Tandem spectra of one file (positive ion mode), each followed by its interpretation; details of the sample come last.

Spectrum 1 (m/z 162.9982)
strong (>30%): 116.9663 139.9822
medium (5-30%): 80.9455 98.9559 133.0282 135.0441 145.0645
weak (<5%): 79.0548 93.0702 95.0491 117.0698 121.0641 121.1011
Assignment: Likely inorganic or metal-containing ion. A better scan would help confirm this. Confidence 0.78. Retention 3.7 min.

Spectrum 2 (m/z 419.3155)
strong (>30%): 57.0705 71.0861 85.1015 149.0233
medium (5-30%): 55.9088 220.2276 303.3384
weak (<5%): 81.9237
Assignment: C26H43O4+; most likely C26H42O4 as [M+H]+. No structure assigned. Likely class: Benzene and substituted derivatives. Confidence 0.96. Retention 3.1 min.
Annotated peaks: m/z 57.0705 C4H9+; m/z 71.0861 C5H11+; m/z 85.1015 C6H13+; m/z 149.0233 C8H5O3+
Possible structures for C26H42O4 [M+H]+ (probability): 30% Diisononyl phthalate, CC(C)CCCCCCOC(=O)c1ccccc1C(=O)OCCCCCCC(C)C; 5% Bis(3,5,5-trimethylhexyl) phthalate, CC(CCOC(=O)c1ccccc1C(=O)OCCC(C)CC(C)(C)C)CC(C)(C)C; 3% bis(2,4-dimethylheptyl) benzene-1,2-dicarboxylate, CCCC(C)CC(C)COC(=O)c1ccccc1C(=O)OCC(C)CC(C)CCC; 62% none of these

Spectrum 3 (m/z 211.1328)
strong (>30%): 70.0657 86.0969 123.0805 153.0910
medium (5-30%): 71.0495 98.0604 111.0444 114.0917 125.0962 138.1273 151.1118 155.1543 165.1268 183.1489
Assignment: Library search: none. No confident formula. Mass differences fit C2H4O2 to 151.1118. By mass alone: 151.1118 C10H15O+, 125.0962 C8H13O+, 123.0805 C8H11O+, 111.0444 C6H7O2+, 86.0969 C5H12N+, 71.0495 C4H7O+. Possible markers: 86.0969 (leucine or isoleucine immonium). Retention 3.8 min.

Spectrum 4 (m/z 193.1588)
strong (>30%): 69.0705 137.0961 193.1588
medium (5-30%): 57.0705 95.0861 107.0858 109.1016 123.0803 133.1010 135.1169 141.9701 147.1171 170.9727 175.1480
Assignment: C13H21O+; most likely C13H20O as [M+H]+. No structure assigned. Confidence 0.77. Retention 3.6 min.
Annotated peaks: m/z 57.0705 C4H9+ (loss of C9H12O); m/z 69.0705 C5H9+ (loss of C8H12O); m/z 95.0861 C7H11+ (loss of C6H10O); m/z 107.0858 C8H11+ (loss of C5H10O); m/z 109.1016 C8H13+ (loss of C5H8O); m/z 123.0803 C8H11O+ (loss of C5H10); m/z 133.1010 C10H13+ (loss of C3H8O); m/z 135.1169 C10H15+ (loss of C3H6O); m/z 137.0961 C9H13O+ (loss of C4H8); m/z 147.1171 C11H15+ (loss of C2H6O); m/z 175.1480 C13H19+ (loss of H2O); m/z 193.1588 C13H21O+ (precursor)
Possible structures for C13H20O [M+H]+ (probability): 42% Ionone, CC(=O)C=CC1C(C)=CCCC1(C)C; 4% 3,5,5-trimethyl-6-(2-methylprop-1-enyl)cyclohex-3-en-1-one, CC(C)=CC1C(=O)CC(C)=CC1(C)C; 54% none of these

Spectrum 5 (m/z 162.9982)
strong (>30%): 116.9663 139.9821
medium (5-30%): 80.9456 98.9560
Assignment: Likely inorganic or metal-containing ion. Confidence 0.80. Retention 3.1 min.

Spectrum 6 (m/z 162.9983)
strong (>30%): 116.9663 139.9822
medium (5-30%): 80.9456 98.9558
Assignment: Likely inorganic or metal-containing ion. Confidence 0.80. Retention 3.5 min.

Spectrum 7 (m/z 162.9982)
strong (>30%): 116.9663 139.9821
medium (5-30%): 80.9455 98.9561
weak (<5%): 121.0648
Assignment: Likely inorganic or metal-containing ion. Confidence 0.80. Retention 3.3 min.

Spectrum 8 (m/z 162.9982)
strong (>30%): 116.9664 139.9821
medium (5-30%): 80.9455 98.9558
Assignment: Likely inorganic or metal-containing ion. Confidence 0.80. Retention 3.3 min.

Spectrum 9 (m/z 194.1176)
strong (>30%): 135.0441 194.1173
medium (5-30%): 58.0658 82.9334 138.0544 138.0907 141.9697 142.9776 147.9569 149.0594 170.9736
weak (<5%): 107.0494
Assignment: Composition C11H16NO2+; not identified further. A better scan would help confirm this. Confidence 0.98. Retention 3.3 min.
Annotated peaks: m/z 58.0658 C3H8N+ (loss of C8H8O2); m/z 107.0494 C7H7O+ (loss of C4H9NO); m/z 135.0441 C8H7O2+ (loss of C3H9N); m/z 138.0544 C7H8NO2+ (loss of C4H8); m/z 138.0907 C8H12NO+ (loss of C3H4O); m/z 149.0594 C9H9O2+ (loss of C2H7N); m/z 194.1173 C11H16NO2+ (precursor)

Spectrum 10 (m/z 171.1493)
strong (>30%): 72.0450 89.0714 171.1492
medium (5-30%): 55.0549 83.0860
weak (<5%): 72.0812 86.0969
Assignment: C9H19N2O+; most likely C9H18N2O as [M+H]+. No structure assigned. Confidence 0.90. Retention 3.4 min.
Annotated peaks: m/z 55.0549 C4H7+ (loss of C5H12N2O); m/z 72.0450 C3H6NO+ (loss of C6H13N); m/z 83.0860 C6H11+ (loss of C3H8N2O); m/z 89.0714 C3H9N2O+ (loss of C6H10); m/z 171.1492 C9H19N2O+ (precursor)
Possible structures for C9H18N2O [M+H]+ (probability): 28% 3-Cyclohexyl-1,1-dimethylurea, CN(C)C(=O)NC1CCCCC1; 72% none of these

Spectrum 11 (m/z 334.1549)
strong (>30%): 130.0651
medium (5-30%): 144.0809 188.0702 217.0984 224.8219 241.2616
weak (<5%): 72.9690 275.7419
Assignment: [M+H]+ of C20H19N3O2; best candidate, uncertain: O=C(O)C(Cc1c[nH]c2ccccc12)NCc1c[nH]c2ccccc12. Likely class: Indoles and derivatives. Confidence 0.66. Retention 3.2 min.
Annotated peaks: m/z 130.0651 C9H8N+; m/z 144.0809 C10H10N+ (loss of C10H10N2O2); m/z 188.0702 C11H10NO2+ (loss of C9H10N2)
Possible structures for C20H19N3O2 [M+H]+ (probability): 66% O=C(O)C(Cc1c[nH]c2ccccc12)NCc1c[nH]c2ccccc12; 34% none of these

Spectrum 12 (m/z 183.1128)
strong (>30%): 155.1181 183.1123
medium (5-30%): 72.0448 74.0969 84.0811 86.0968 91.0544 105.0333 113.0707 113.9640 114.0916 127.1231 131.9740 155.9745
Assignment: Best ion formula, uncertain: C9H15N2O2+. This spectrum alone may not be enough to confirm it. Confidence 0.82. Retention 3.3 min.
Annotated peaks: m/z 72.0448 C3H6NO+ (loss of C6H9NO); m/z 74.0969 C4H12N+ (loss of C5H3NO2); m/z 84.0811 C5H10N+ (loss of C4H5NO2); m/z 86.0968 C5H12N+ (loss of C4H3NO2); m/z 91.0544 C7H7+ (loss of C2H8N2O2); m/z 105.0333 C7H5O+ (loss of C2H10N2O); m/z 113.0707 C5H9N2O+ (loss of C4H6O); m/z 114.0916 C6H12NO+ (loss of C3H3NO); m/z 127.1231 C7H15N2+ (loss of C2O2); m/z 155.1181 C8H15N2O+ (loss of CO); m/z 183.1123 C9H15N2O2+ (precursor)
Possible structures for C9H14N2O2 [M+H]+ (probability): 16% Cyclo(dehydroala-Leu), C=C1NC(=O)C(CC(C)C)NC1=O; 3% Cyclo-(dehydroAla-Ile), C=C1NC(=O)C(C(C)CC)NC1=O; 81% none of these

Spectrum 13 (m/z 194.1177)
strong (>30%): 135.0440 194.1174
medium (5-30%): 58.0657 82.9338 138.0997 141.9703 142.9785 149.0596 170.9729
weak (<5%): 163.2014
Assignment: Composition C11H16NO2+; not identified further. A better scan would help confirm this. Confidence 0.98. Retention 3.7 min.
Annotated peaks: m/z 58.0657 C3H8N+ (loss of C8H8O2); m/z 135.0440 C8H7O2+ (loss of C3H9N); m/z 149.0596 C9H9O2+ (loss of C2H7N); m/z 194.1174 C11H16NO2+ (precursor)

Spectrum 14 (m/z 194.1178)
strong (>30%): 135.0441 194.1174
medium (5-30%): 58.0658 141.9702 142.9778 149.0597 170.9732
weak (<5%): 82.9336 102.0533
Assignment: Composition C11H16NO2+; not identified further. A better scan would help confirm this. Confidence 0.97. Retention 3.6 min.
Annotated peaks: m/z 58.0658 C3H8N+ (loss of C8H8O2); m/z 135.0441 C8H7O2+ (loss of C3H9N); m/z 149.0597 C9H9O2+ (loss of C2H7N); m/z 194.1174 C11H16NO2+ (precursor)

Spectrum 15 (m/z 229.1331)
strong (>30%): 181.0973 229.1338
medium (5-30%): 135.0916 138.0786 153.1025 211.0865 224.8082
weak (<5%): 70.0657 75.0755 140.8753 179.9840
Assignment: Best ion formula, uncertain: C14H17N2O+. Retention 3.5 min.

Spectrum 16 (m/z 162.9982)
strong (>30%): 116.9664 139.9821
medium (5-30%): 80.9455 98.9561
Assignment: Likely inorganic or metal-containing ion. Confidence 0.80. Retention 3.4 min.

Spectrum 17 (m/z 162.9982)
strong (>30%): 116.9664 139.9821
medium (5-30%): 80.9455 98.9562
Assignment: Likely inorganic or metal-containing ion. Confidence 0.80. Retention 3.6 min.

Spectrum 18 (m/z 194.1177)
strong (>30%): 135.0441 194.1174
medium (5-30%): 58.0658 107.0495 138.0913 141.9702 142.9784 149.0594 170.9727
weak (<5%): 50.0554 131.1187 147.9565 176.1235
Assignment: Composition C11H16NO2+; not identified further. A better scan would help confirm this. Confidence 0.98. Retention 3.2 min.
Annotated peaks: m/z 58.0658 C3H8N+ (loss of C8H8O2); m/z 107.0495 C7H7O+ (loss of C4H9NO); m/z 135.0441 C8H7O2+ (loss of C3H9N); m/z 138.0913 C8H12NO+ (loss of C3H4O); m/z 149.0594 C9H9O2+ (loss of C2H7N); m/z 194.1174 C11H16NO2+ (precursor)

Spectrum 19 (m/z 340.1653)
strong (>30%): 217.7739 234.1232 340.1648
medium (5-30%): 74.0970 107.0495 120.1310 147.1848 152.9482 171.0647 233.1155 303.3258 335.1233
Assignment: Best ion formula, uncertain: C19H22N3O3+. Confidence 0.53. Retention 3.3 min.
Annotated peaks: m/z 74.0970 C4H12N+; m/z 107.0495 C7H7O+; m/z 234.1232 C12H16N3O2+ (loss of C7H6O); m/z 340.1648 C19H22N3O3+ (precursor)
Possible structures for C19H21N3O3 [M+H]+ (probability): 20% Cc1cn2c(C3CCOCC3)ncc2c(=O)n1Cc1ccc(O)cc1; 80% none of these

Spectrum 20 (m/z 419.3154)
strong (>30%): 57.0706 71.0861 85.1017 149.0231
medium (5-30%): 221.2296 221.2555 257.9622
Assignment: C26H43O4+; most likely C26H42O4 as [M+H]+. No structure assigned. Likely class: Benzene and substituted derivatives. Confidence 0.97. Retention 3.3 min.
Annotated peaks: m/z 57.0706 C4H9+; m/z 71.0861 C5H11+; m/z 85.1017 C6H13+; m/z 149.0231 C8H5O3+
Possible structures for C26H42O4 [M+H]+ (probability): 30% Diisononyl phthalate, CC(C)CCCCCCOC(=O)c1ccccc1C(=O)OCCCCCCC(C)C; 5% Bis(3,5,5-trimethylhexyl) phthalate, CC(CCOC(=O)c1ccccc1C(=O)OCCC(C)CC(C)(C)C)CC(C)(C)C; 3% bis(2,4-dimethylheptyl) benzene-1,2-dicarboxylate, CCCC(C)CC(C)COC(=O)c1ccccc1C(=O)OCC(C)CC(C)CCC; 62% none of these

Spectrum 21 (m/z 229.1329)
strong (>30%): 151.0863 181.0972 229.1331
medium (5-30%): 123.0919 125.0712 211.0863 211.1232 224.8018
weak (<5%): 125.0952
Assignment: Best ion formula, uncertain: C14H17N2O+. A better scan would help confirm this. Confidence 0.78. Retention 3.7 min.
Annotated peaks: m/z 123.0919 C7H11N2+ (loss of C7H6O); m/z 125.0712 C6H9N2O+ (loss of C8H8); m/z 151.0863 C8H11N2O+ (loss of C6H6); m/z 211.1232 C14H15N2+ (loss of H2O); m/z 229.1331 C14H17N2O+ (precursor)

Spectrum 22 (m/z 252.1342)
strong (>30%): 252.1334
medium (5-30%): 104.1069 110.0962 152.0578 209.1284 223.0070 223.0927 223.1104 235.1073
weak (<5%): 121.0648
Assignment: C12H18N3O3+; most likely C12H17N3O3 as [M+H]+. No structure assigned. A better scan would help confirm this. Confidence 0.76. Retention 3.1 min.
Annotated peaks: m/z 104.1069 C5H14NO+ (loss of C7H4N2O2); m/z 110.0962 C7H12N+ (loss of C5H6N2O3); m/z 121.0648 C8H9O+ (loss of C4H9N3O2); m/z 152.0578 C7H8N2O2+•; m/z 209.1284 C11H17N2O2+ (loss of HNCO); m/z 235.1073 C12H15N2O3+ (loss of NH3); m/z 252.1334 C12H18N3O3+ (precursor)

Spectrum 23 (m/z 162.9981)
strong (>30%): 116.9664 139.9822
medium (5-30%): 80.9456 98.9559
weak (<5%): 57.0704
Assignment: Likely inorganic or metal-containing ion. Confidence 0.80. Retention 3.2 min.

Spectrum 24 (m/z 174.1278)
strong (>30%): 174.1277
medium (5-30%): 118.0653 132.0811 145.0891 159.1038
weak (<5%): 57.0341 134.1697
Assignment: Likely 2,2,4-Trimethyl-1,2-dihydroquinoline, CC1=CC(C)(C)Nc2ccccc21 (C12H15N, [M+H]+). Confidence 0.75. Retention 3.0 min.
Annotated peaks: m/z 118.0653 C8H8N+ (loss of C4H8); m/z 132.0811 C9H10N+ (loss of C3H6); m/z 145.0891 C10H11N+•; m/z 159.1038 C11H13N+•; m/z 174.1277 C12H16N+ (precursor)
Possible structures for C12H15N [M+H]+ (probability): 75% 2,2,4-Trimethyl-1,2-dihydroquinoline, CC1=CC(C)(C)Nc2ccccc21; 25% none of these

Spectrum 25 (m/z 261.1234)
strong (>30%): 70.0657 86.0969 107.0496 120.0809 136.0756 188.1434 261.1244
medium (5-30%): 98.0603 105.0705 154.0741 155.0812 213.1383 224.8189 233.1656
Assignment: Likely cyclo(tyrosyl-prolyl), O=C1NC(Cc2ccc(O)cc2)C(=O)N2CCCC12 or a close isomer (C14H16N2O3, [M+H]+). Likely class: Carboxylic acids and derivatives. Confidence 0.90. Retention 3.4 min.
Annotated peaks: m/z 70.0657 C4H8N+ (loss of C10H9NO3); m/z 86.0969 C5H12N+ (loss of C9H5NO3); m/z 98.0603 C5H8NO+ (loss of C9H9NO2); m/z 105.0705 C8H9+ (loss of C6H8N2O3); m/z 107.0496 C7H7O+ (loss of C7H10N2O2); m/z 120.0809 C8H10N+ (loss of C6H7NO3); m/z 136.0756 C8H10NO+ (loss of C6H7NO2); m/z 154.0741 C7H10N2O2+•; m/z 155.0812 C7H11N2O2+ (loss of C7H6O); m/z 261.1244 C14H17N2O3+ (precursor)
Possible structures for C14H16N2O3 [M+H]+ (probability): 90% cyclo(tyrosyl-prolyl), O=C1NC(Cc2ccc(O)cc2)C(=O)N2CCCC12; 6% O=C1NC2CCCN(C2=O)C1Cc1ccc(O)cc1; 4% none of these

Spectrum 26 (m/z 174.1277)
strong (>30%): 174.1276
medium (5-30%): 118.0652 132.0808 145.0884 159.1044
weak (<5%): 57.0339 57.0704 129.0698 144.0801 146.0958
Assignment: Likely 2,2,4-Trimethyl-1,2-dihydroquinoline, CC1=CC(C)(C)Nc2ccccc21 (C12H15N, [M+H]+). Likely class: Quinolines and derivatives. Confidence 0.85. Retention 3.3 min.
Annotated peaks: m/z 57.0704 C4H9+ (loss of C8H7N); m/z 118.0652 C8H8N+ (loss of C4H8); m/z 129.0698 C10H9+ (loss of C2H7N); m/z 132.0808 C9H10N+ (loss of C3H6); m/z 144.0801 C10H10N+ (loss of C2H6); m/z 145.0884 C10H11N+•; m/z 146.0958 C10H12N+ (loss of C2H4); m/z 159.1044 C11H13N+•; m/z 174.1276 C12H16N+ (precursor)
Possible structures for C12H15N [M+H]+ (probability): 85% 2,2,4-Trimethyl-1,2-dihydroquinoline, CC1=CC(C)(C)Nc2ccccc21; 15% none of these

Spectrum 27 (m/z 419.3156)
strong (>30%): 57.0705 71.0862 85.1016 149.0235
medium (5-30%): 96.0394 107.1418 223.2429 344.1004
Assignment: C26H43O4+; most likely C26H42O4 as [M+H]+. No structure assigned. Likely class: Benzene and substituted derivatives. Confidence 0.97. Retention 3.6 min.
Annotated peaks: m/z 57.0705 C4H9+; m/z 71.0862 C5H11+; m/z 85.1016 C6H13+; m/z 149.0235 C8H5O3+; m/z 223.2429 C16H31+ (loss of C10H12O4)
Possible structures for C26H42O4 [M+H]+ (probability): 30% Diisononyl phthalate, CC(C)CCCCCCOC(=O)c1ccccc1C(=O)OCCCCCCC(C)C; 5% Bis(3,5,5-trimethylhexyl) phthalate, CC(CCOC(=O)c1ccccc1C(=O)OCCC(C)CC(C)(C)C)CC(C)(C)C; 3% bis(2,4-dimethylheptyl) benzene-1,2-dicarboxylate, CCCC(C)CC(C)COC(=O)c1ccccc1C(=O)OCC(C)CC(C)CCC; 62% none of these

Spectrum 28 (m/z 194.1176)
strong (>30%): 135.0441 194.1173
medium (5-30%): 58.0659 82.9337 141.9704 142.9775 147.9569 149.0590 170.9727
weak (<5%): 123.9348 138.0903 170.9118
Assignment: Composition C11H16NO2+; not identified further. A better scan would help confirm this. Confidence 0.98. Retention 3.4 min.
Annotated peaks: m/z 58.0659 C3H8N+ (loss of C8H8O2); m/z 135.0441 C8H7O2+ (loss of C3H9N); m/z 149.0590 C9H9O2+ (loss of C2H7N); m/z 194.1173 C11H16NO2+ (precursor)

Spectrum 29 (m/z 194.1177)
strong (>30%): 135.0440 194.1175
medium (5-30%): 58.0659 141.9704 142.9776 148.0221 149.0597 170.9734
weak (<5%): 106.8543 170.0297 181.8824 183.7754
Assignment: Composition C11H16NO2+; not identified further. A better scan would help confirm this. Confidence 0.98. Retention 3.5 min.
Annotated peaks: m/z 58.0659 C3H8N+ (loss of C8H8O2); m/z 135.0440 C8H7O2+ (loss of C3H9N); m/z 149.0597 C9H9O2+ (loss of C2H7N); m/z 194.1175 C11H16NO2+ (precursor)

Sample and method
Sample origin: Escherichia coli
Acquired on: Q Exactive HF
Preparation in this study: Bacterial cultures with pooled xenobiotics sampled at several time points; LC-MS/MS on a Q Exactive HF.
Time: time point 6
Method: Q Exactive HF
Study: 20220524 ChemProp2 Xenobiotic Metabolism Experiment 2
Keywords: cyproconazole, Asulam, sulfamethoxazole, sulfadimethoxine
